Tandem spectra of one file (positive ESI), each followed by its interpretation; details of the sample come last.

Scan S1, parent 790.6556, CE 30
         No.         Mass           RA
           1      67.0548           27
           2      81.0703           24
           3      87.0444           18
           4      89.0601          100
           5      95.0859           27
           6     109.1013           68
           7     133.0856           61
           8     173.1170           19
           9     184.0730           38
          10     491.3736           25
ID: Small ions: 173.1170 C9H17O3+, 133.0856 C6H13O3+, 109.1013 C8H13+, 95.0859 C7H11+, 89.0601 C4H9O2+, 87.0444 C4H7O2+, 81.0703 C6H9+. Possible markers: 133.0856 (polyethylene glycol unit), 89.0601 (polyethylene glycol unit). No formula scored well. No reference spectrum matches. RT = 15.4 min

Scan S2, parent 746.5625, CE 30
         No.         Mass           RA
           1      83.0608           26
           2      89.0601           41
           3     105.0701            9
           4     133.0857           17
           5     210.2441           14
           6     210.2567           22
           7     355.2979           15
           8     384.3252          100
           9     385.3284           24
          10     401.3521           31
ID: Tentative composition C37H80NO13+. The call may need more than this one scan. The spectrum may be mixed. RT = 15.4 min

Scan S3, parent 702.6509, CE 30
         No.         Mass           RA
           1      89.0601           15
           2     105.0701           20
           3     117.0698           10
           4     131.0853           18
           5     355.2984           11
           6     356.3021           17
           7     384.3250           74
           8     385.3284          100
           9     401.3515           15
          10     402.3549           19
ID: Small ions: 131.0853 C10H11+, 117.0698 C9H9+, 105.0701 C8H9+, 89.0601 C4H9O2+. Possible markers: 89.0601 (polyethylene glycol unit). No formula scored well. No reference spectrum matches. The spectrum may be mixed. RT = 15.4 min

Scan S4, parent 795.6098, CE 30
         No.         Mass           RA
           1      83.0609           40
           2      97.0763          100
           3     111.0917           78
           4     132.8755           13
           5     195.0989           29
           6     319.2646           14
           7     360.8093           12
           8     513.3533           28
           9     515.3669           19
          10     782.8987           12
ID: Small ions: 111.0917 C6H11N2+, 97.0763 C5H9N2+, 83.0609 C4H7N2+. No formula scored well. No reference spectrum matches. RT = 15.4 min

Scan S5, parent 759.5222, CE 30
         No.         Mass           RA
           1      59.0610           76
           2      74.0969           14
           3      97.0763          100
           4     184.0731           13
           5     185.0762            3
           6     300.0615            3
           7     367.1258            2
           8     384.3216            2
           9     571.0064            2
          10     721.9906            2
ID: Small ions: 97.0763 C5H9N2+, 74.0969 C4H12N+. No formula scored well. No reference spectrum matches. RT = 15.4 min

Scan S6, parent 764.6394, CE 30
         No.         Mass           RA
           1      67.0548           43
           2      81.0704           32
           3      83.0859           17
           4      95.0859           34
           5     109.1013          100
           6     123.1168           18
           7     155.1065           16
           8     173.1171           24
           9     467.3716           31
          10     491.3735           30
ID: Small ions: 173.1171 C9H17O3+, 155.1065 C9H15O2+, 123.1168 C9H15+, 109.1013 C8H13+, 95.0859 C7H11+, 83.0859 C6H11+, 81.0704 C6H9+, 67.0548 C5H7+. No formula scored well. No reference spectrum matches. RT = 15.4 min

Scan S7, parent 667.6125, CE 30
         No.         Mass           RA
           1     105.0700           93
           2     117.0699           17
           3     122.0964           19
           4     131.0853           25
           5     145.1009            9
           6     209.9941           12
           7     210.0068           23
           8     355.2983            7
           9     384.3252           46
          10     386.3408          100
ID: Small ions: 145.1009 C11H13+, 131.0853 C10H11+, 122.0964 C8H12N+, 117.0699 C9H9+, 105.0700 C8H9+. No formula scored well. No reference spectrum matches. RT = 15.4 min

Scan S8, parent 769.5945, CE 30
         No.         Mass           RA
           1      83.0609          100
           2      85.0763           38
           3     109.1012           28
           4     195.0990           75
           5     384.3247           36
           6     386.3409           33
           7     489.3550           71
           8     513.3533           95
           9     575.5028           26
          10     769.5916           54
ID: Small ions: 109.1012 C8H13+, 85.0763 C4H9N2+, 83.0609 C4H7N2+. No formula scored well. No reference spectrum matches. RT = 15.4 min

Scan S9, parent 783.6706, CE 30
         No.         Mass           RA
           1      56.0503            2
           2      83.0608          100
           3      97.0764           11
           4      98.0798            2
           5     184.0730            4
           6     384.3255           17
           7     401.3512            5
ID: Small ions: 97.0764 C5H9N2+, 83.0608 C4H7N2+. No formula scored well. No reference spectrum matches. RT = 15.5 min

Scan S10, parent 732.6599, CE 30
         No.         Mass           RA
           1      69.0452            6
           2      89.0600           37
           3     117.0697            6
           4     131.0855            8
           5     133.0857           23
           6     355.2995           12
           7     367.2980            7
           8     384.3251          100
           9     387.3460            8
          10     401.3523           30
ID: Small ions: 133.0857 C6H13O3+, 131.0855 C10H11+, 117.0697 C9H9+, 89.0600 C4H9O2+, 69.0452 C3H5N2+. Possible markers: 133.0857 (polyethylene glycol unit), 89.0600 (polyethylene glycol unit). No formula scored well. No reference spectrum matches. RT = 15.5 min

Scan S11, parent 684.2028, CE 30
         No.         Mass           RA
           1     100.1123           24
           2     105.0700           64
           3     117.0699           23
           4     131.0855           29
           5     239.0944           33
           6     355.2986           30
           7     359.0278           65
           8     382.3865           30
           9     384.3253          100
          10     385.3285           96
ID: Small ions: 131.0855 C10H11+, 117.0699 C9H9+, 105.0700 C8H9+, 100.1123 C6H14N+. No formula scored well. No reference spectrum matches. The spectrum may be mixed. RT = 15.5 min

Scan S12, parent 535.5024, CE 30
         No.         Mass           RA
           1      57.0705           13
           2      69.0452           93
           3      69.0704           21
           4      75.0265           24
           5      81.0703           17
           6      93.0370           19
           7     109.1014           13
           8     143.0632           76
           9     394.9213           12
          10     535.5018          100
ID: Small ions: 109.1014 C8H13+, 81.0703 C6H9+, 69.0704 C5H9+, 69.0452 C3H5N2+. No formula scored well. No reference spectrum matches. RT = 15.5 min

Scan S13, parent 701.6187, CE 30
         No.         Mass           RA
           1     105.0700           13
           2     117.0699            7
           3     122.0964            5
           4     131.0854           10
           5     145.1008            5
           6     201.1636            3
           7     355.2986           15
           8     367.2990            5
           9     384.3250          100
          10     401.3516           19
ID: Tentative composition C44H81N2O4+. Class: Fatty Acyls. Estimated probability 0.67. RT = 15.5 min.
Ranked candidates for C44H80N2O4 [M+H]+: 51% CCCCCCC(O)CCCCCCCCCCC(=O)NCc1cccc(CNC(=O)CCCCCCCCCCC(O)CCCCCC)c1 | 49% other
Fragment ions: 367.2990: C26H39O+ | 145.1008: C11H13+ | 131.0854: C10H11+ | 122.0964: C8H12N+ | 117.0699: C9H9+ | 105.0700: C8H9+

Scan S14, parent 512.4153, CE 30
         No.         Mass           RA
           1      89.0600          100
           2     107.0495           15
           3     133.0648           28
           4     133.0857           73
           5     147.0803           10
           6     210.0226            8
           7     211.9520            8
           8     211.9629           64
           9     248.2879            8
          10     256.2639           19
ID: [M+NH4]+ of C26H54O8; a weak lead is Dodecylheptaglycol, CCCCCCCCCCCCOCCOCCOCCOCCOCCOCCOCCO or something close to it. Class: Organooxygen compounds. This scan alone may not settle the call. Estimated probability 0.65. RT = 15.5 min.
Ranked candidates for C26H54O8 [M+NH4]+: 65% Dodecylheptaglycol, CCCCCCCCCCCCOCCOCCOCCOCCOCCOCCOCCO | 35% other
Fragment ions: 256.2639: C16H34NO+ | 147.0803: C10H11O+ | 133.0857: C6H13O3+ | 133.0648: C9H9O+ | 107.0495: C7H7O+ | 89.0600: C4H9O2+

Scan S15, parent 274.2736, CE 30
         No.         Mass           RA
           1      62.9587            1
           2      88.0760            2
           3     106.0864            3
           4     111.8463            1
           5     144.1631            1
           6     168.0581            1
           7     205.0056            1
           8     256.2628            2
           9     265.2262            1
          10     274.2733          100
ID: [M+H]+ of C16H35NO2; a weak lead is Lauryldiethanolamine, CCCCCCCCCCCCN(CCO)CCO or something close to it. RT = 15.5 min

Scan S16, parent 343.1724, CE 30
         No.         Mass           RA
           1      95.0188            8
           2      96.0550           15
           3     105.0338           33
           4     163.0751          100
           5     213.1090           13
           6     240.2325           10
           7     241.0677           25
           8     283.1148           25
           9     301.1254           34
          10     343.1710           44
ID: Mass differences fit C3H6 to 301.1254. Formula candidates: C21H27O2S+ (66% of fragment height); C15H28NaO7+ (74% of fragment height). If C21H27O2S+: fragment formulas: 301.1254 C18H21O2S+, 283.1148 C18H19OS+, 241.0677 C15H13OS+, 163.0751 C10H11O2+, 105.0338 C7H5O+. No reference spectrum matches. RT = 15.5 min

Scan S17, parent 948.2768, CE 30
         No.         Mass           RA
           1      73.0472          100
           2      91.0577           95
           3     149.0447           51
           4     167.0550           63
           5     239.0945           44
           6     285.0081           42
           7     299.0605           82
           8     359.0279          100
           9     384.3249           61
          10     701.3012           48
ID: Small ions: 149.0447 C5H9O5+. No formula scored well. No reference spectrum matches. RT = 15.5 min

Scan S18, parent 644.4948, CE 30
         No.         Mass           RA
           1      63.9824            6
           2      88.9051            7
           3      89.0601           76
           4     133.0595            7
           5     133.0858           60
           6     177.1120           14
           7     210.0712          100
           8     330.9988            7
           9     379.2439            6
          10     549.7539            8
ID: Tentative composition C32H70NO11+. This scan alone may not settle the call. Estimated probability 0.74. RT = 15.5 min.
Fragment ions: 177.1120: C8H17O4+ | 133.0858: C6H13O3+ | 89.0601: C4H9O2+

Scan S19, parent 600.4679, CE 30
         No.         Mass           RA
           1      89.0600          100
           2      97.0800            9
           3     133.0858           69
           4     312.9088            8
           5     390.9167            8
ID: Likely Polidocanol, CCCCCCCCCCCCOCCOCCOCCOCCOCCOCCOCCOCCOCCO or a close isomer (C30H62O10, [M+NH4]+). Class: Organooxygen compounds. Estimated probability 0.77. RT = 15.5 min.
Ranked candidates for C30H62O10 [M+NH4]+: 32% Polidocanol, CCCCCCCCCCCCOCCOCCOCCOCCOCCOCCOCCOCCOCCO | 6% CCCCCCOCCOCCOCCOCCOCCOCCOCCOCCOCCOCCCCCC | 4% CCCCCCCOCCOCCOCCOCCOCCOCCOCCOCCOCCOCCCCC | 58% other
Fragment ions: 133.0858: C6H13O3+ | 89.0600: C4H9O2+

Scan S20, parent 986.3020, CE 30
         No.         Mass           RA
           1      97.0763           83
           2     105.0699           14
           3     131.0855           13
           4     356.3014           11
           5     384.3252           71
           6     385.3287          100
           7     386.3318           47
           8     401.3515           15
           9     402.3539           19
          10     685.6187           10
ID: Small ions: 131.0855 C10H11+, 105.0699 C8H9+, 97.0763 C5H9N2+. No formula scored well. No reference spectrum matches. The spectrum may be mixed. RT = 15.5 min

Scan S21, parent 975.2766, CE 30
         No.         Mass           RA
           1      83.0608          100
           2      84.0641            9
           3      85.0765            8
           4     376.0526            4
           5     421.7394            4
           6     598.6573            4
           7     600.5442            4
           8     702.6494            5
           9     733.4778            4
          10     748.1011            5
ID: Small ions: 85.0765 C4H9N2+, 83.0608 C4H7N2+. No formula scored well. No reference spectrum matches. RT = 15.5 min

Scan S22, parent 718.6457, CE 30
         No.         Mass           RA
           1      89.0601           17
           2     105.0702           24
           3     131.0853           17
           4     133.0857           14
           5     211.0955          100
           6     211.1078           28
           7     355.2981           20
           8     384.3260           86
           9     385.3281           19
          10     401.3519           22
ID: Small ions: 133.0857 C6H13O3+, 131.0853 C10H11+, 105.0702 C8H9+, 89.0601 C4H9O2+. Possible markers: 89.0601 (polyethylene glycol unit). No formula scored well. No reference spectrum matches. RT = 15.5 min

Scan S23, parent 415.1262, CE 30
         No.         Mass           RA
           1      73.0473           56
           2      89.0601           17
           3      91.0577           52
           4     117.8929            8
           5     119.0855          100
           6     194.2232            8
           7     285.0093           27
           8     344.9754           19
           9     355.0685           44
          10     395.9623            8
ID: Reads as siloxane background ion. Estimated probability 0.95. RT = 15.5 min

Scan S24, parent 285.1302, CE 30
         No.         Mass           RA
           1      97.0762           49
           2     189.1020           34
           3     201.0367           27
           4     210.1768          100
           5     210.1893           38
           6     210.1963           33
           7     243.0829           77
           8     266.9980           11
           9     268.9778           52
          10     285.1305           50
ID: Mass differences fit C3H6 to 243.0829. No formula scored well. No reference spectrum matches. RT = 15.5 min

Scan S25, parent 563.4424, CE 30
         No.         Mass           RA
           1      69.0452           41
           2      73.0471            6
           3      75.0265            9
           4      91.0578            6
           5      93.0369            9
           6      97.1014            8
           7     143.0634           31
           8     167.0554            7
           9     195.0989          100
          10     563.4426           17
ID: Small ions: 97.1014 C7H13+, 69.0452 C3H5N2+. No formula scored well. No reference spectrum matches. RT = 15.6 min

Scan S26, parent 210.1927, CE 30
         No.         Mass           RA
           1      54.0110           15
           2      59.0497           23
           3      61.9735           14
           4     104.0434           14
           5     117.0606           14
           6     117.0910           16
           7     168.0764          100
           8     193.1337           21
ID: No formula scored well. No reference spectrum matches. The spectrum may be mixed. RT = 15.6 min

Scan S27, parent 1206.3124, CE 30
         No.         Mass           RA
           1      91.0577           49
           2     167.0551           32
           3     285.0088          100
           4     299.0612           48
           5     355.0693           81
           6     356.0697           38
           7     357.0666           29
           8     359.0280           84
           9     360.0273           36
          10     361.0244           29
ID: Reads as siloxane background ion. Estimated probability 0.95. RT = 15.6 min

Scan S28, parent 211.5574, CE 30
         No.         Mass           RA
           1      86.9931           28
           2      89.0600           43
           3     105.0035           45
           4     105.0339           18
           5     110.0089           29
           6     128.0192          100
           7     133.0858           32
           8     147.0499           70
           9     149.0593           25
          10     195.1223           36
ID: No formula scored well. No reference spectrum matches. The spectrum may be mixed. RT = 15.6 min

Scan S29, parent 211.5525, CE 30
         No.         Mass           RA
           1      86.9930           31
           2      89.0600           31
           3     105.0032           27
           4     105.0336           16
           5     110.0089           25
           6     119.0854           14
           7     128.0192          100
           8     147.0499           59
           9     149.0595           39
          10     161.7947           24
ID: No formula scored well. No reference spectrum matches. The spectrum may be mixed. RT = 15.6 min

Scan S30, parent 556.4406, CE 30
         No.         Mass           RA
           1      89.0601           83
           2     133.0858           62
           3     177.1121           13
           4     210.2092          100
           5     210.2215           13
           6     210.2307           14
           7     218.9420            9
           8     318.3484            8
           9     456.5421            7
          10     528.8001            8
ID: Ion formula C28H62NO9+; adduct and structure open. Class: Organooxygen compounds. Estimated probability 0.97. RT = 15.6 min.
Fragment ions: 210.2215: C14H28N+ | 177.1121: C8H17O4+ | 133.0858: C6H13O3+ | 89.0601: C4H9O2+

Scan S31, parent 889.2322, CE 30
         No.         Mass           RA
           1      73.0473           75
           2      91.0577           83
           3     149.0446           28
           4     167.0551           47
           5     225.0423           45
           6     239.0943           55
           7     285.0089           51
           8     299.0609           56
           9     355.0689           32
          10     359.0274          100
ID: Reads as siloxane background ion. Estimated probability 0.95. RT = 15.6 min

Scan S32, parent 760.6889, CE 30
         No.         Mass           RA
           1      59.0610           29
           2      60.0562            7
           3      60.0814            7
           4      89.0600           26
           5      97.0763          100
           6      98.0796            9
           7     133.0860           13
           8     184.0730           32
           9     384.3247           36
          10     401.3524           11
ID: Small ions: 133.0860 C6H13O3+, 97.0763 C5H9N2+, 89.0600 C4H9O2+. Possible markers: 89.0600 (polyethylene glycol unit). No formula scored well. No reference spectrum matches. RT = 15.6 min

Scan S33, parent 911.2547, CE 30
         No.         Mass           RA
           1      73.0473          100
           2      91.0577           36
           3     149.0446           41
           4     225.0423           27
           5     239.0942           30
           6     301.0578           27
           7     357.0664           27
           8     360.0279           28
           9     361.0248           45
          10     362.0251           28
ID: Small ions: 149.0446 C5H9O5+. No formula scored well. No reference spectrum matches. RT = 15.6 min

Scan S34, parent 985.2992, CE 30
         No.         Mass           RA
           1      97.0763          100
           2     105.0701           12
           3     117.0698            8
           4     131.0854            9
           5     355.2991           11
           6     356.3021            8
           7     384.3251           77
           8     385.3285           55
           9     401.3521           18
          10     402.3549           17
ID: Small ions: 131.0854 C10H11+, 117.0698 C9H9+, 105.0701 C8H9+, 97.0763 C5H9N2+. No formula scored well. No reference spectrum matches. RT = 15.7 min

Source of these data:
Mass spectrometer: Thermo Q Exactive HF-X Orbitrap
Preparation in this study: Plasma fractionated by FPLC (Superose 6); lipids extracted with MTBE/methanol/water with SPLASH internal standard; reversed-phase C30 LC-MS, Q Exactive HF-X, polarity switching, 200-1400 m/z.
Study design: Lipidomics of plasma lipoprotein fractions separated by size exclusion chromatography from transgenic mice carrying human PNPLA3 I148M or wild-type PNPLA3. The aim is to compare triglyceride abundance across VLDL fractions to assess VLDL secretion differences.
Method: reversed phase C30, polarity switching
Run type: pooled QC
This injection: sample source: Plasma VLDL Fraction; material: Blood (plasma)
Project: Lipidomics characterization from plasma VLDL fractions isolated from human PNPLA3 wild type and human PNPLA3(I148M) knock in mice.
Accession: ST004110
